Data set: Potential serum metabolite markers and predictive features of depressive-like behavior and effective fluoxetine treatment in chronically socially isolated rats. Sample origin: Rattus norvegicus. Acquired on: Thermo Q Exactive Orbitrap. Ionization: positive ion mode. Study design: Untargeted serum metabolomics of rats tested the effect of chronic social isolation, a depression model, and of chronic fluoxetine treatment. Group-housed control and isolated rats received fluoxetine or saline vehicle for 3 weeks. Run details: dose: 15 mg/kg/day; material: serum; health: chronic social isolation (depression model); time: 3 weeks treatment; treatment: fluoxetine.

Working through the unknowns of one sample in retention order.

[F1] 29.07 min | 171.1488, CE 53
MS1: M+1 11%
72.045 (100, C3H6NO+ (loss of C6H13N)), 55.055 (56, C4H7+), 171.149 (39, precursor), 157.080 (35), 161.933 (35), 67.087 (34), 100.126 (33)
Best ion formula, uncertain: C9H19N2O+.
Chance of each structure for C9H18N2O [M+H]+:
0.17 3-Cyclohexyl-1,1-dimethylurea, CN(C)C(=O)NC1CCCCC1
0.83 none of these

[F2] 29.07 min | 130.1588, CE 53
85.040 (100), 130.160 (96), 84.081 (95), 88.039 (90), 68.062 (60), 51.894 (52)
Best ion formula, uncertain: C8H20N+. Much of the strong signal is not assigned to this ion. The spectrum may be mixed.

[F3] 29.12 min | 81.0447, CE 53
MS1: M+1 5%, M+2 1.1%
54.034 (100, C3H4N+ (loss of HCN)), 81.045 (44, precursor), 53.998 (11), 72.065 (4)
C4H5N2+; most likely C4H4N2 as [M+H]+. No structure assigned.
Chance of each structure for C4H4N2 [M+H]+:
0.37 Pyrimidine, c1cncnc1
0.17 Pyrazine, c1cnccn1
0.05 Pyridazine, c1ccnnc1
0.41 none of these

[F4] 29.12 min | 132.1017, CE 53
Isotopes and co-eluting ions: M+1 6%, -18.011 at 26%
86.097 (100, C5H12N+ (loss of CH2O2)), 68.650 (19), 67.262 (19), 60.154 (14)
C6H14NO2+; most likely C6H13NO2 as [M+H]+. No structure assigned. Likely class: Carboxylic acids and derivatives. A better scan would help confirm this.
Chance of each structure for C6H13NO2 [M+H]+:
0.27 Isoleucine, CCC(C)C(N)C(=O)O
0.05 Norleucine, CCCCC(N)C(=O)O
0.68 none of these

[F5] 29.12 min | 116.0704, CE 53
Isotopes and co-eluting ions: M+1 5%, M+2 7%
70.065 (100, C4H8N+ (loss of CH2O2)), 71.013 (49, C3H3O2+ (loss of C2H7N)), 88.040 (30, C3H6NO2+ (loss of C2H4)), 116.071 (15, precursor), 83.878 (6), 75.878 (6), 55.013 (6), 90.949 (6), 110.064 (5), 59.003 (5)
Tentatively Proline, O=C(O)C1CCCN1 (C5H9NO2, [M+H]+). Likely class: Carboxylic acids and derivatives.
Chance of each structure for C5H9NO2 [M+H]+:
0.58 Proline, O=C(O)C1CCCN1
0.42 none of these

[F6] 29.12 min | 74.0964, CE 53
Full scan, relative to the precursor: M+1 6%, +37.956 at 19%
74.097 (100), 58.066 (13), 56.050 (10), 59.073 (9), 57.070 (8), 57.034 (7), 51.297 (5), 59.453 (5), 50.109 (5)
Ion formula C4H12N+; adduct and structure open.

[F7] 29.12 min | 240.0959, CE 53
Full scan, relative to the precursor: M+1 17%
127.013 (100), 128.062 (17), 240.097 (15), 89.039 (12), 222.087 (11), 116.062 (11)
Ion formula C13H17ClNO+; adduct and structure open. What was isolated is the M+2 isotope of that ion.

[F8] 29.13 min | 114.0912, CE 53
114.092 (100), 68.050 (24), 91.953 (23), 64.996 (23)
C6H12NO+; most likely C6H11NO as [M+H]+. No structure assigned.

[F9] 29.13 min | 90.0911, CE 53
72.081 (100, C4H10N+ (loss of H2O)), 90.092 (57, precursor), 70.065 (19), 86.910 (18), 72.909 (18)
C4H12NO+; most likely C4H11NO as [M+H]+. No structure assigned. The spectrum may be mixed.
Chance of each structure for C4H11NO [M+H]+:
0.41 Dimethylethanolamine, CN(C)CCO
0.09 2-(ethylamino)ethanol, CCNCCO
0.04 propan-2-yloxymethanamine, CC(C)OCN
0.46 none of these

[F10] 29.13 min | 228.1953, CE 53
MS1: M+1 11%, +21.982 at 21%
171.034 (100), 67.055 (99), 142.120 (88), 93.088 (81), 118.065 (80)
Best ion formula, uncertain: C13H26NO2+. Much of the strong signal is not assigned to this ion.

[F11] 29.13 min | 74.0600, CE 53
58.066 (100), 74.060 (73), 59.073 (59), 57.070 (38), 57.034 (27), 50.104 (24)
Ion formula C3H8NO+; adduct and structure open. The spectrum may be mixed.

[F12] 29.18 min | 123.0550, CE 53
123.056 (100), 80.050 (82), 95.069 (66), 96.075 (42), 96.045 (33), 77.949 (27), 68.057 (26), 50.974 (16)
Nicotinamide, NC(=O)c1cccnc1; C6H6N2O, [M+H]+. No standard was run. The spectrum may be mixed.

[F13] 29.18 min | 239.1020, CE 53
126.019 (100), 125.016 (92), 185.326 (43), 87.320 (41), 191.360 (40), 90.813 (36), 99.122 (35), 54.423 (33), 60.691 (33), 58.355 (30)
Best ion formula, uncertain: C11H15N2O4+. A better scan would help confirm this. Much of the strong signal is not assigned to this ion.

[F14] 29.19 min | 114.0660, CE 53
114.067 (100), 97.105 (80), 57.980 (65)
Best ion formula, uncertain: C4H8N3O+. A better scan would help confirm this. The spectrum may be mixed.

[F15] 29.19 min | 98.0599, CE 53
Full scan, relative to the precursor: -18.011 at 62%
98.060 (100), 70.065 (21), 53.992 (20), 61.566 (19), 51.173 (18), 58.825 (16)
Ion formula C5H8NO+; adduct and structure open. A better scan would help confirm this.

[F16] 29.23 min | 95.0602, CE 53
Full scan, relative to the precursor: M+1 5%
54.034 (100, C3H4N+ (loss of C2H3N)), 55.042 (4)
Ion formula C5H7N2+; adduct and structure open.

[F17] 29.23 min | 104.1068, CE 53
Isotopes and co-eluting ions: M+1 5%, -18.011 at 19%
104.107 (100, precursor), 60.081 (61, C3H10N+ (loss of C2H4O)), 58.066 (31, C3H8N+ (loss of C2H6O)), 59.073 (5), 68.934 (2)
Tentatively Choline, C[N+](C)(C)CCO (C5H14NO, [M]+). Likely class: Organonitrogen compounds.
Chance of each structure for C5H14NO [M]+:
0.67 Choline, C[N+](C)(C)CCO
0.33 none of these

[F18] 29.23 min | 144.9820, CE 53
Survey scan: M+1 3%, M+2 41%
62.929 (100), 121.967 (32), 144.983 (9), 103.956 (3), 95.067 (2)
Reads as inorganic or metal-containing ion.

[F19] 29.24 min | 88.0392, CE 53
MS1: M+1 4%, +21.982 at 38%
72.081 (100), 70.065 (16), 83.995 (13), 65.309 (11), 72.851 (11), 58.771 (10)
Ion formula C3H6NO2+; adduct and structure open. Much of the strong signal is not assigned to this ion.

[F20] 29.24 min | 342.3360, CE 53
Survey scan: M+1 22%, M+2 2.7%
283.264 (100, C18H35O2+ (loss of C3H9N)), 342.337 (69, precursor), 57.070 (35, C4H9+), 105.870 (20), 92.105 (17), 148.863 (17), 260.736 (17), 225.035 (16), 128.887 (15), 68.902 (15)
Best ion formula, uncertain: C21H44NO2+.
Chance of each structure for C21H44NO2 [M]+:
0.28 hexadecanoylcholine, CCCCCCCCCCCCCCCC(=O)OCC[N+](C)(C)C
0.72 none of these

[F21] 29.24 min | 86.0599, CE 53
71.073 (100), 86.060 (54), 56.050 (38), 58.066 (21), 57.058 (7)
C4H8NO+; most likely C4H7NO as [M+H]+. No structure assigned. The spectrum may be mixed.

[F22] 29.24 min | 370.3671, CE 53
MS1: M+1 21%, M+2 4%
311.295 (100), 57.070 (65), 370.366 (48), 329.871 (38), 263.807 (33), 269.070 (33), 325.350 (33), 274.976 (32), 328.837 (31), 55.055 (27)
Best ion formula, uncertain: C23H48NO2+.

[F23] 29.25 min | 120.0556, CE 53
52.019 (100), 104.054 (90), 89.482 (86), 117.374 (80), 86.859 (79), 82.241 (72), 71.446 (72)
Best ion formula, uncertain: C6H6N3+. A better scan would help confirm this. Much of the strong signal is not assigned to this ion.

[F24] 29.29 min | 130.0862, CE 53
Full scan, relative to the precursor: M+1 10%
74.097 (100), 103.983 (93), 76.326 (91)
Ion formula C6H12NO2+; adduct and structure open. A better scan would help confirm this. Much of the strong signal is not assigned to this ion.

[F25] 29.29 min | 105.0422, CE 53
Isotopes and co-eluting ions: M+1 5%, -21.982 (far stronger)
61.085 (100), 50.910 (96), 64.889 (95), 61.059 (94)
Ion formula C4H6N2Na+; adduct and structure open. This ion alone may not settle the call. Much of the strong signal is not assigned to this ion.

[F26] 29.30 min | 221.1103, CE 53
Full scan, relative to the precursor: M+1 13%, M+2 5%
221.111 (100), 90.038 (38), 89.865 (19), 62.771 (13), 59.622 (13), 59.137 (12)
Ion formula C12H17N2S+; adduct and structure open. A better scan would help confirm this.

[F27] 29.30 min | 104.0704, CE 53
60.081 (100, C3H10N+ (loss of CO2)), 58.066 (48, C3H8N+ (loss of CH2O2)), 59.073 (8), 104.071 (3, precursor), 61.070 (2)
C4H10NO2+; most likely C4H9NO2 as [M+H]+. No structure assigned. The spectrum may be mixed.

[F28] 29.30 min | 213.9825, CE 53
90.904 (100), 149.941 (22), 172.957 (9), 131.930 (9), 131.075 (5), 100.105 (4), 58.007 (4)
Reads as inorganic or metal-containing ion.

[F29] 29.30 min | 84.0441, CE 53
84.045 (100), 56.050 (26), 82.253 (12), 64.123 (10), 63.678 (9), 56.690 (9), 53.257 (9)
Ion formula C4H6NO+; adduct and structure open. A better scan would help confirm this. The spectrum may be mixed.

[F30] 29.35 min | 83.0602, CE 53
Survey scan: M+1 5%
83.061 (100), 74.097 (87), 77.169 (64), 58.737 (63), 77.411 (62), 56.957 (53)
Ion formula C4H7N2+; adduct and structure open. A better scan would help confirm this. Much of the strong signal is not assigned to this ion.

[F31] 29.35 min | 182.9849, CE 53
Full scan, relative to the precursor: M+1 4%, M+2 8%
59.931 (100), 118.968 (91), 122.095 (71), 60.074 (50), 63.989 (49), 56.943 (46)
Reads as inorganic or metal-containing ion. A better scan would help confirm this.

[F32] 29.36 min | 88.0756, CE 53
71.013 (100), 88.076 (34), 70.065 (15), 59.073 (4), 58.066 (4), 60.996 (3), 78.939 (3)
C4H10NO+; most likely C4H9NO as [M+H]+. No structure assigned. Much of the strong signal is not assigned to this ion. The spectrum may be mixed.

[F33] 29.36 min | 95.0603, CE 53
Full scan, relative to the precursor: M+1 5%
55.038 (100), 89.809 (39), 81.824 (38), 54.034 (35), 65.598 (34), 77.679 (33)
Ion formula C5H7N2+; adduct and structure open. Much of the strong signal is not assigned to this ion.

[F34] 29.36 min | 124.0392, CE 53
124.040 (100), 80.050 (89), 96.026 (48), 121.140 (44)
Tentatively nicotinic acid, O=C(O)c1cccnc1 or a related isomer (C6H5NO2, [M+H]+). The spectrum may be mixed.
